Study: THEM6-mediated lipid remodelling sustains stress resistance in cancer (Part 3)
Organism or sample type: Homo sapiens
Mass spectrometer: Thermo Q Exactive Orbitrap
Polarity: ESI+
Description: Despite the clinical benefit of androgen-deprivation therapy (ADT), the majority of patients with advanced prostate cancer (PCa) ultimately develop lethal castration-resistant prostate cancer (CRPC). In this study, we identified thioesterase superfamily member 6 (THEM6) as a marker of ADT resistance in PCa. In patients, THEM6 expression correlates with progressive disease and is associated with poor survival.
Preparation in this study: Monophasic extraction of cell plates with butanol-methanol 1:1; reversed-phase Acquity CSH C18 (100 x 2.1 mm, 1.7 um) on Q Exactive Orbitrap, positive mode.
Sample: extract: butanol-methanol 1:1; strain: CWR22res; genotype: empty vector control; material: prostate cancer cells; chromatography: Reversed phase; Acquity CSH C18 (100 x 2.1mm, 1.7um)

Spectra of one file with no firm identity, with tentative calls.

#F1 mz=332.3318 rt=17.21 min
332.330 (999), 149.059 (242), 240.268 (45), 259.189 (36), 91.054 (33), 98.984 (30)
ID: The ion is C23H42N+.

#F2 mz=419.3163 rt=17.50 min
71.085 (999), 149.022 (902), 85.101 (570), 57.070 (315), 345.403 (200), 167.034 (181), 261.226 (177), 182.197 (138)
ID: Candidate ion formulas, none certain: C26H43O4+, score 0.42. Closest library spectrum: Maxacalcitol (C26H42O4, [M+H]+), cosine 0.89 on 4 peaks; too weak to name it.

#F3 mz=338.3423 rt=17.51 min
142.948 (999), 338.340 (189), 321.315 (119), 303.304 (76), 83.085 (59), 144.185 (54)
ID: Ion formula probably C22H44NO+. Some main peaks are unassigned, so the spectrum may be mixed.

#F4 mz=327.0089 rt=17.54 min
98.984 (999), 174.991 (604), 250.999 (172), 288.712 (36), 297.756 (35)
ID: Ion formula probably C9H19Cl3O4P+.
Candidates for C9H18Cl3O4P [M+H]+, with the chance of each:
- Tris(2-chloropropyl) phosphate, CC(Cl)COP(=O)(OCC(C)Cl)OCC(C)Cl 39%
- Tris(1-chloro-2-propyl)phosphate, CC(CCl)OP(=O)(OC(C)CCl)OC(C)CCl 17%
- bis(1-chloropropan-2-yl) 2-chloropropyl phosphate, CC(Cl)COP(=O)(OC(C)CCl)OC(C)CCl 6%
- 1-chloropropan-2-yl bis(2-chloropropyl) phosphate, CC(Cl)COP(=O)(OCC(C)Cl)OC(C)CCl 4%
- Tris(3-chloropropyl) phosphate, O=P(OCCCCl)(OCCCCl)OCCCCl 4%
- not listed 30%

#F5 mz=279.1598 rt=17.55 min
149.023 (999, C8H5O3+ (C8H18O lost)), 57.070 (201, C4H9+), 164.929 (51), 167.033 (22), 205.085 (21)
ID: [M+H]+ of C16H22O4; a weak lead is Dibutyl phthalate, CCCCOC(=O)c1ccccc1C(=O)OCCCC or something close to it. Class: Benzene and substituted derivatives.
Candidates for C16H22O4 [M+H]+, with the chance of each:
- Dibutyl phthalate, CCCCOC(=O)c1ccccc1C(=O)OCCCC 55%
- Diisobutyl phthalate, CC(C)COC(=O)c1ccccc1C(=O)OCC(C)C 11%
- not listed 34%

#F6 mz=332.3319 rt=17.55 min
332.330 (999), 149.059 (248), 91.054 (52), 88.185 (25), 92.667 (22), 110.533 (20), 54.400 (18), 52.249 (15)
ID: The ion is C23H42N+. A better scan would help confirm this.

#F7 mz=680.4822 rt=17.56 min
663.452 (999, C42H64O4P+ (NH3 lost)), 607.386 (968), 551.328 (664, C34H48O4P+ (C8H19N lost)), 495.263 (341, C30H40O4P+ (C12H27N lost)), 404.724 (171), 377.126 (153), 312.055 (147), 77.951 (144), 330.894 (143), 54.078 (125)
ID: [M+NH4]+ of C42H63O4P, probably Tris(2,4-di-tert-butylphenyl)phosphate, CC(C)(C)c1ccc(OP(=O)(Oc2ccc(C(C)(C)C)cc2C(C)(C)C)Oc2ccc(C(C)(C)C)cc2C(C)(C)C)c(C(C)(C)C)c1. Class: Organic phosphoric acids and derivatives.
Candidates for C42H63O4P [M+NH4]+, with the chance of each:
- Tris(2,4-di-tert-butylphenyl)phosphate, CC(C)(C)c1ccc(OP(=O)(Oc2ccc(C(C)(C)C)cc2C(C)(C)C)Oc2ccc(C(C)(C)C)cc2C(C)(C)C)c(C(C)(C)C)c1 70%
- tris(3,5-ditert-butylphenyl) phosphate, CC(C)(C)c1cc(OP(=O)(Oc2cc(C(C)(C)C)cc(C(C)(C)C)c2)Oc2cc(C(C)(C)C)cc(C(C)(C)C)c2)cc(C(C)(C)C)c1 4%
- not listed 26%

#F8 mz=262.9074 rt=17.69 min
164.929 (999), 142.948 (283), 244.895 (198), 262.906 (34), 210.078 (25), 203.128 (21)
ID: Reads as inorganic or metal-containing ion.

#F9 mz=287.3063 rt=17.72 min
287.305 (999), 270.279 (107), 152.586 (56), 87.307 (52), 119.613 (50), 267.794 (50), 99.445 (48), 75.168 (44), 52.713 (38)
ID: Ion formula probably C17H39N2O+. A better scan would help confirm this.

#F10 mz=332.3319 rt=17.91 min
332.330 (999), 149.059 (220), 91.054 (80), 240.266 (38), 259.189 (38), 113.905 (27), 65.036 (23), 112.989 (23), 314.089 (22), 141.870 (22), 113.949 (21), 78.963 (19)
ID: The ion is C23H42N+.

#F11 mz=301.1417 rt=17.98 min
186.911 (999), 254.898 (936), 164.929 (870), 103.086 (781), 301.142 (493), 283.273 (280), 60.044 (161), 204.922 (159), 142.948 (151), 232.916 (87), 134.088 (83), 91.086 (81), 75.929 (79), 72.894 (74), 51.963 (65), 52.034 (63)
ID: Ion formula probably C16H22NaO4+. Another ion of the same compound would help confirm this. Some main peaks are unassigned, so the spectrum may be mixed.

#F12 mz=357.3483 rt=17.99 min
357.346 (999, C21H45N2O2+ precursor), 339.335 (261, C21H43N2O+ (H2O lost)), 84.081 (80, C5H10N+), 340.318 (49, C21H42NO2+ (NH3 lost)), 200.108 (40), 183.943 (38), 106.034 (37), 57.043 (31)
ID: Ion formula probably C21H45N2O2+.

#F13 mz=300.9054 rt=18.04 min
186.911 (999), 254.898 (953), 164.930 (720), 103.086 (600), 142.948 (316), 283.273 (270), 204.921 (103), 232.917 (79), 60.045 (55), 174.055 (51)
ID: Reads as inorganic or metal-containing ion.

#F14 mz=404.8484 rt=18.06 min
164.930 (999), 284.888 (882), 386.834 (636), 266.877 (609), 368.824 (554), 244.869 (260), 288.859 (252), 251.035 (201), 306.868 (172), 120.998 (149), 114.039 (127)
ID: Reads as inorganic or metal-containing ion.

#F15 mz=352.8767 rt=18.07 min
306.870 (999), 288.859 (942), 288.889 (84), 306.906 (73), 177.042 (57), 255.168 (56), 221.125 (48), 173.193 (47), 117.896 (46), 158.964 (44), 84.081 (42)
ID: Reads as inorganic or metal-containing ion.

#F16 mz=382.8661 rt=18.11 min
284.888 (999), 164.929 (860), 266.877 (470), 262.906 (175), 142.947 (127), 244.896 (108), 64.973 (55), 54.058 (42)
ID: Reads as inorganic or metal-containing ion.

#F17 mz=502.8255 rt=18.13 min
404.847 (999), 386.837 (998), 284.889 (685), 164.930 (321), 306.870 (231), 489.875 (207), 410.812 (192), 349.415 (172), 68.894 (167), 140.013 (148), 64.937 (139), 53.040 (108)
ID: Reads as inorganic or metal-containing ion.

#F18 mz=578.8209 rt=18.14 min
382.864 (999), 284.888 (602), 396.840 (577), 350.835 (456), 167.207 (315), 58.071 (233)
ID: Reads as inorganic or metal-containing ion.

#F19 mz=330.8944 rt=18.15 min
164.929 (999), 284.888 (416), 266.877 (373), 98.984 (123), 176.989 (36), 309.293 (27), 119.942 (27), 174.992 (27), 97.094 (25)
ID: Reads as inorganic or metal-containing ion.

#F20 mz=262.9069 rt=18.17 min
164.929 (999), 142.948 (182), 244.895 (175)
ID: Reads as inorganic or metal-containing ion.

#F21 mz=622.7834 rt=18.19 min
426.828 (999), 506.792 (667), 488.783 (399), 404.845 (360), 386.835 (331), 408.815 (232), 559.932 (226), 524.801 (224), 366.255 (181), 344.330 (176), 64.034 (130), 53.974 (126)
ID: Reads as inorganic or metal-containing ion.

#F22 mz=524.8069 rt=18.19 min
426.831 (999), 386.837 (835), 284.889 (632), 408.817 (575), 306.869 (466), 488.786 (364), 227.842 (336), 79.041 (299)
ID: Reads as inorganic or metal-containing ion.

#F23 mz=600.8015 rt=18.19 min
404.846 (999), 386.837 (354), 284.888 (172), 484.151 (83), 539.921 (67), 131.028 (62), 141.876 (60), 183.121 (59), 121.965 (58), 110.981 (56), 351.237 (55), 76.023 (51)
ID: Reads as inorganic or metal-containing ion.

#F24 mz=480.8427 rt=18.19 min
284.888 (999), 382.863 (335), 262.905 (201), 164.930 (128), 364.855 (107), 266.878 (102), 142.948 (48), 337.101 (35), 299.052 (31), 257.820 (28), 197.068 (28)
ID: Reads as inorganic or metal-containing ion.

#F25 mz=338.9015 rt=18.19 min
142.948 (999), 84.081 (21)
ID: Reads as salt cluster ion (C4H8O8PNa2K2+).
